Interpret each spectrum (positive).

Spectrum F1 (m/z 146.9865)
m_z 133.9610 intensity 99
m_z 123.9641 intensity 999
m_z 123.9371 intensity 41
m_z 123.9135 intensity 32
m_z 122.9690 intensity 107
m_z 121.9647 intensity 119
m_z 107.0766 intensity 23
Likely inorganic or metal-containing ion. Retention time: 591 s.

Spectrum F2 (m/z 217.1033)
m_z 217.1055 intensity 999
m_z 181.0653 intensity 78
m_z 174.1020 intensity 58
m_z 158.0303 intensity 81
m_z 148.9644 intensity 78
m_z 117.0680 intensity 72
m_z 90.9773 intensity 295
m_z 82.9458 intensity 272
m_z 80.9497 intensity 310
Likely inorganic or metal-containing ion. Retention time: 592 s.

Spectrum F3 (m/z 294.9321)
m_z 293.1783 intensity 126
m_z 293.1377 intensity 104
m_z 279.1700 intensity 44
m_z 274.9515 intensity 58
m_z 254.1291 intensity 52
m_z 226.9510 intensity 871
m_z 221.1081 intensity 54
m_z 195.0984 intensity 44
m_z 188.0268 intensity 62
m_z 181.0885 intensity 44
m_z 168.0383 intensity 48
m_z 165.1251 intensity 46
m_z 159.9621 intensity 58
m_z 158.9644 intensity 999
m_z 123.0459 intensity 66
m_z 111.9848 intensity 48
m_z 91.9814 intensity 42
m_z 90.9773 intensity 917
Likely inorganic or metal-containing ion. Retention time: 595 s.

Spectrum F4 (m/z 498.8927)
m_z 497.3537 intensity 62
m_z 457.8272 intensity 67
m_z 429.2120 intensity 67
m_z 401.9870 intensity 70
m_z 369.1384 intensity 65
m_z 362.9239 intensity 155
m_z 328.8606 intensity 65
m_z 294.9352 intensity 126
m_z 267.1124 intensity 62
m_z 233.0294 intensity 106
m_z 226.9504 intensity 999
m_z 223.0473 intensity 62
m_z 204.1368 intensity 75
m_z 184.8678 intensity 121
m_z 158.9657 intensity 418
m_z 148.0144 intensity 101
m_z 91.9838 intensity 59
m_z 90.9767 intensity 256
Likely inorganic or metal-containing ion. A better scan would help confirm this. Retention time: 597 s.

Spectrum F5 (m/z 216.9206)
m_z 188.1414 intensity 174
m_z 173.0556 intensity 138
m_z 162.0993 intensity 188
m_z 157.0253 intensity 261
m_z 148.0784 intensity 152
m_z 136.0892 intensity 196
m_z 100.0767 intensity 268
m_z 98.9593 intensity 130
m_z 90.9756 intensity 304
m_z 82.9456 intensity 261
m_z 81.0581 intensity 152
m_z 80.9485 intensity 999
Probably not a sample metabolite as such: salt cluster ion, C2O2ClF3Na3+. A better scan would help confirm this. Retention time: 598 s.

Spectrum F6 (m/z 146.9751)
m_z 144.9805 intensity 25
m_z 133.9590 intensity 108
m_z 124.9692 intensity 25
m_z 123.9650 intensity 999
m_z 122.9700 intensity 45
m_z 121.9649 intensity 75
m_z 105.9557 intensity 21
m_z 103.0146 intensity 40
Likely inorganic or metal-containing ion. Retention time: 600 s.

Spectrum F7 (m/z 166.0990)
m_z 166.0982 intensity 999 assignment C8H12N3O+ (precursor)
m_z 151.0139 intensity 43
m_z 148.0854 intensity 31
m_z 137.0902 intensity 29
m_z 126.0777 intensity 43
m_z 125.0813 intensity 72
m_z 125.0611 intensity 90
m_z 124.0872 intensity 911 assignment C6H10N3+ loss of C2H2O
m_z 121.0892 intensity 47
m_z 120.0832 intensity 43
m_z 109.0656 intensity 38 assignment C7H9O+ loss of CH3N3
m_z 86.0589 intensity 38 assignment C4H8NO+ loss of C4H4N2
m_z 85.0762 intensity 32
m_z 84.0468 intensity 40
m_z 82.0684 intensity 54
C8H12N3O+; most likely C8H11N3O as [M+H]+. No structure assigned. Retention time: 601 s.
Possible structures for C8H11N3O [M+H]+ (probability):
  N-(2,4-diaminophenyl)acetamide, CC(=O)Nc1ccc(N)cc1N (0.06)
  CC(=O)Nc1ccc(C)c(N)n1 (in silico) (0.05)
  CC(=O)Nc1nc(N)ccc1C (in silico) (0.04)
  CC(=O)Nc1cc(C)cc(N)n1 (in silico) (0.04)
  other (0.81)

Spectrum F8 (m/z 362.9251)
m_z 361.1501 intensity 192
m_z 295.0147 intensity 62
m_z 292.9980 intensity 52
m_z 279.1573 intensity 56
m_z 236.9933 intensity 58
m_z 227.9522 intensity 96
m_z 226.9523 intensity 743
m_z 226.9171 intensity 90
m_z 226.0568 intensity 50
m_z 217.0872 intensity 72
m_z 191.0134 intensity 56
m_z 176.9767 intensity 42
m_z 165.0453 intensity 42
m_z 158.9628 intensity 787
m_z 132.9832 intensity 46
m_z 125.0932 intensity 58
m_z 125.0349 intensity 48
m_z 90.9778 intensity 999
Likely inorganic or metal-containing ion. Retention time: 603 s.

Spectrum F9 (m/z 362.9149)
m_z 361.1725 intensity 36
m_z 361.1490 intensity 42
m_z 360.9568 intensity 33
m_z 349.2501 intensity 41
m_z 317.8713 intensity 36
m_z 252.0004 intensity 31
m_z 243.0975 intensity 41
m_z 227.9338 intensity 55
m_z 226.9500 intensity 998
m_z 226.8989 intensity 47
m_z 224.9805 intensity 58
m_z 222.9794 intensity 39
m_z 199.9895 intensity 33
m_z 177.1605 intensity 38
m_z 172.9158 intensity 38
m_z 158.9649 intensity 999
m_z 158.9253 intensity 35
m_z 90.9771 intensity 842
Likely inorganic or metal-containing ion. Retention time: 608 s.

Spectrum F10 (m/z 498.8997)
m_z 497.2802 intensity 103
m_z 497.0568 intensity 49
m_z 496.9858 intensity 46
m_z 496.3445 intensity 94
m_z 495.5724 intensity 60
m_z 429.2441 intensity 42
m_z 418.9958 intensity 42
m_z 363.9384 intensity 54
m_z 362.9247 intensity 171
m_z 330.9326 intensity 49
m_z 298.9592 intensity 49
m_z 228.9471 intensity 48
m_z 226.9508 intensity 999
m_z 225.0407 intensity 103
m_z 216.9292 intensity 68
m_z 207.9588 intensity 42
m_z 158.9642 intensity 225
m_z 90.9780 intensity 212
Likely inorganic or metal-containing ion. A better scan would help confirm this. Retention time: 609 s.

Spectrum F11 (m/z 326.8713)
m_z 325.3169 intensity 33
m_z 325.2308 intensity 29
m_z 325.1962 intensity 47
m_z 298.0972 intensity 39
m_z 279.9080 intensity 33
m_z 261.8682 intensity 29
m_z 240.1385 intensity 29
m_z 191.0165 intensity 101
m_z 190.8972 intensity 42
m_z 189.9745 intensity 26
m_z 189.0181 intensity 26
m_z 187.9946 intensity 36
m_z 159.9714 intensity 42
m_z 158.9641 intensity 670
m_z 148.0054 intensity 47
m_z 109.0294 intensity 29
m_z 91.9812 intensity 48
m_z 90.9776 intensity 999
Likely inorganic or metal-containing ion. A better scan would help confirm this. Retention time: 611 s.

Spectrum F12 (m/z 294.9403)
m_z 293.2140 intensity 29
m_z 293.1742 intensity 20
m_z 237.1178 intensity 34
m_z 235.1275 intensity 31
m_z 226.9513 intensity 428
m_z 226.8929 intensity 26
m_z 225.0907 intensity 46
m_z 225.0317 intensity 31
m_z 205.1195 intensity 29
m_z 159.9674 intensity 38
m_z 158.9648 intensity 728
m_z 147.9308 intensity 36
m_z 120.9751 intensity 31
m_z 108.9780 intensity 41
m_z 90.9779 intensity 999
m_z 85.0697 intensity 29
Probably not a sample metabolite as such: salt cluster ion, C4O4F6Na3+. Retention time: 612 s.

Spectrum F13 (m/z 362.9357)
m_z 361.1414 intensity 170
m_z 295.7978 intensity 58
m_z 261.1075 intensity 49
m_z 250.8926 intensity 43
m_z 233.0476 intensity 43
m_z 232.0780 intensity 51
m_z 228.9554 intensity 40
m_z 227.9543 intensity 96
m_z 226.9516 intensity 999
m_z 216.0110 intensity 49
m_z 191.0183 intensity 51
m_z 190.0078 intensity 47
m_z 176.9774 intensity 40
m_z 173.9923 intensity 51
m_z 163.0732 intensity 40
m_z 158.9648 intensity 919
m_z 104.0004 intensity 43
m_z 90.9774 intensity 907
Likely inorganic or metal-containing ion. Retention time: 613 s.

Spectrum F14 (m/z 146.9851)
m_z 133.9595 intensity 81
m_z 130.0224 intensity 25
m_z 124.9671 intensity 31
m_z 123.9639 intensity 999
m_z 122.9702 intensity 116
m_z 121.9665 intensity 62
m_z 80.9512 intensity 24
Likely inorganic or metal-containing ion. Retention time: 613 s.

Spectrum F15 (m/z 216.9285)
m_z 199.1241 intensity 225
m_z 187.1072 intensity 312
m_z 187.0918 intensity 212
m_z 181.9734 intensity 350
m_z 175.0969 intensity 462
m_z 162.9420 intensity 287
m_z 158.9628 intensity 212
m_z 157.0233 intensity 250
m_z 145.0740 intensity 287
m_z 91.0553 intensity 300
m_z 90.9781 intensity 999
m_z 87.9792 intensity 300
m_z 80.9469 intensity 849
Likely inorganic or metal-containing ion. A better scan would help confirm this. Retention time: 613 s.

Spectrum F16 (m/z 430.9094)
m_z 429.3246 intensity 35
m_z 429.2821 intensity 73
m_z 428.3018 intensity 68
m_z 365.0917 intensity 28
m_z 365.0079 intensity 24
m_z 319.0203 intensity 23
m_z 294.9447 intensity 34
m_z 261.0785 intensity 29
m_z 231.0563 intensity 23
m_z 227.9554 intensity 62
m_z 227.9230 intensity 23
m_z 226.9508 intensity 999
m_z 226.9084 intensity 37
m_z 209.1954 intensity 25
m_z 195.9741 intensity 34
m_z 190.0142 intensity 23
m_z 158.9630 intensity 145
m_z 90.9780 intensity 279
Likely inorganic or metal-containing ion. Retention time: 618 s.

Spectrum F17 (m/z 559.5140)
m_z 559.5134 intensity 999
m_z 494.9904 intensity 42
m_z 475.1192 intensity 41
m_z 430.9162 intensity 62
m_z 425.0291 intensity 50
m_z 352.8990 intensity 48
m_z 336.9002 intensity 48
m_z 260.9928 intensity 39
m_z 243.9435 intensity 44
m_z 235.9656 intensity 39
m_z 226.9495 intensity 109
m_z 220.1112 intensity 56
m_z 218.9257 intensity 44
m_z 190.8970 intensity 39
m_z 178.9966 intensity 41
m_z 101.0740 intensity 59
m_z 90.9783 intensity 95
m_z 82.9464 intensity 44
Best ion formula, uncertain: C34H68N2NaO2+. This ion alone may not settle the call. Retention time: 618 s.

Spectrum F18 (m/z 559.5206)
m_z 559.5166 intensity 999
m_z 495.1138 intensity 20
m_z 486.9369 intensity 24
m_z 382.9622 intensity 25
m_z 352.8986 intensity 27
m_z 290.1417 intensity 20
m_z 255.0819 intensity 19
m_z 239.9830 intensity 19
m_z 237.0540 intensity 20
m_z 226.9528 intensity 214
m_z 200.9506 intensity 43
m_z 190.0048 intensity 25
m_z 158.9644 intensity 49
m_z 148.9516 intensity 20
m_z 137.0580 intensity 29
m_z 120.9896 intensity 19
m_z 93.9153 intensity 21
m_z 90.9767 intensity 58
Best ion formula, uncertain: C34H68N2NaO2+. This ion alone may not settle the call. Retention time: 619 s.

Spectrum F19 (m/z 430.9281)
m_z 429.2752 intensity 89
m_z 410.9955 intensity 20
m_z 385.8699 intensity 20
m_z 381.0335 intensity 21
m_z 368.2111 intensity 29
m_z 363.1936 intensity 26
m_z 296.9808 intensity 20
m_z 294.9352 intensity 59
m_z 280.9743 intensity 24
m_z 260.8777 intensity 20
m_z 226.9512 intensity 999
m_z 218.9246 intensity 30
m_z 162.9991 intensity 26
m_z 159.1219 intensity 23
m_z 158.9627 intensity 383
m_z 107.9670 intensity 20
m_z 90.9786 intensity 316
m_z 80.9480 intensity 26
Likely inorganic or metal-containing ion. Retention time: 619 s.

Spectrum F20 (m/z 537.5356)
m_z 537.5368 intensity 961 assignment C34H69N2O2+ (precursor)
m_z 535.5341 intensity 54
m_z 535.2925 intensity 41
m_z 477.0267 intensity 34
m_z 473.1834 intensity 39
m_z 470.9525 intensity 43
m_z 451.1436 intensity 47
m_z 401.0244 intensity 41
m_z 393.8855 intensity 54
m_z 327.1654 intensity 47
m_z 299.3043 intensity 160 assignment C18H39N2O+
m_z 283.2817 intensity 209
m_z 282.2788 intensity 999 assignment C18H36NO+
m_z 281.2977 intensity 269
m_z 251.1318 intensity 35
m_z 234.0226 intensity 41
m_z 226.9524 intensity 55
m_z 185.8965 intensity 34
[M+H]+ of C34H68N2O2; a weak lead is N-[2-(hexadecanoylamino)ethyl]hexadecanamide, CCCCCCCCCCCCCCCC(=O)NCCNC(=O)CCCCCCCCCCCCCCC or something close to it. Retention time: 621 s.
Possible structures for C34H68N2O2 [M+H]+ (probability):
  N-[2-(hexadecanoylamino)ethyl]hexadecanamide, CCCCCCCCCCCCCCCC(=O)NCCNC(=O)CCCCCCCCCCCCCCC (0.67)
  other (0.33)

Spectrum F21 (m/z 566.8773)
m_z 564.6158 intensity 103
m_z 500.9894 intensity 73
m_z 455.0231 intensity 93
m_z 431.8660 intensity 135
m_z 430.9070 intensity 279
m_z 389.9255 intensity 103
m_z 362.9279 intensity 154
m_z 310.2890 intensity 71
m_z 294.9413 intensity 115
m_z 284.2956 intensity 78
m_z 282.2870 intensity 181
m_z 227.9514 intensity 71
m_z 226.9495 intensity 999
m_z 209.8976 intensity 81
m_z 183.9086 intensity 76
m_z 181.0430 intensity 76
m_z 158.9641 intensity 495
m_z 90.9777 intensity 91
Likely inorganic or metal-containing ion. A better scan would help confirm this. Retention time: 622 s.

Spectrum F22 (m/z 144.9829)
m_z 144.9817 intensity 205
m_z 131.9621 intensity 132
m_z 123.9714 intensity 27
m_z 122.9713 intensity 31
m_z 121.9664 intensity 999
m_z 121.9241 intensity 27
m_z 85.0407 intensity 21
Likely inorganic or metal-containing ion. Retention time: 624 s.

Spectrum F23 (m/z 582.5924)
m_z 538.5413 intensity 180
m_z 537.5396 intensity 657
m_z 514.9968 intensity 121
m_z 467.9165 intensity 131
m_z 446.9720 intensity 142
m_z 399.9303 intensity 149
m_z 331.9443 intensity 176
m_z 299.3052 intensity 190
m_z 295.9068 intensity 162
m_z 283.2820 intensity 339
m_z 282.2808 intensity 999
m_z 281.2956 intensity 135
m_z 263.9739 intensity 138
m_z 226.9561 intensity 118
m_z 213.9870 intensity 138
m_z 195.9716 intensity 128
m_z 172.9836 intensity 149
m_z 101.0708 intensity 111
Best ion formula, uncertain: C36H76N3O2+. A better scan would help confirm this. Retention time: 625 s.

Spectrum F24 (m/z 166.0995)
m_z 166.0974 intensity 999 assignment C8H12N3O+ (precursor)
m_z 150.0667 intensity 25 assignment C7H8N3O+ loss of CH4
m_z 148.0874 intensity 25 assignment C8H10N3+ loss of H2O
m_z 147.0917 intensity 23
m_z 142.9760 intensity 37
m_z 126.1027 intensity 27
m_z 126.0686 intensity 47
m_z 125.0808 intensity 130
m_z 124.0875 intensity 595 assignment C6H10N3+ loss of C2H2O
m_z 122.9716 intensity 37
m_z 84.0441 intensity 38 assignment C4H6NO+ loss of C4H6N2
m_z 83.0636 intensity 36
C8H12N3O+; most likely C8H11N3O as [M+H]+. No structure assigned. Retention time: 628 s.
Possible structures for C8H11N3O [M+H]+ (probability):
  N-(2,4-diaminophenyl)acetamide, CC(=O)Nc1ccc(N)cc1N (0.06)
  CC(=O)Nc1ccc(C)c(N)n1 (in silico) (0.05)
  CC(=O)Nc1nc(N)ccc1C (in silico) (0.04)
  CC(=O)Nc1cc(C)cc(N)n1 (in silico) (0.04)
  other (0.81)

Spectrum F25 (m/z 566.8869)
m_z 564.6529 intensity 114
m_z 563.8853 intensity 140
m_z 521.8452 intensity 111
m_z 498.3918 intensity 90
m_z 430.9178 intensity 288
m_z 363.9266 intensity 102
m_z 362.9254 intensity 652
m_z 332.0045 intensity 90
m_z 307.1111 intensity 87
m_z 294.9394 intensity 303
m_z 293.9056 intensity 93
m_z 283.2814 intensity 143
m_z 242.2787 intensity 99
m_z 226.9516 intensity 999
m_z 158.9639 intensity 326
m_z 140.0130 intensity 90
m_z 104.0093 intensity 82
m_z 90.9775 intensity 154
Likely inorganic or metal-containing ion. A better scan would help confirm this. Retention time: 629 s.

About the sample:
Acquired on: impact
Method: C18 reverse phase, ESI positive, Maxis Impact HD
Run type: blank
Data set: Malawi Legume Study
Keywords: Stool, metabolomics
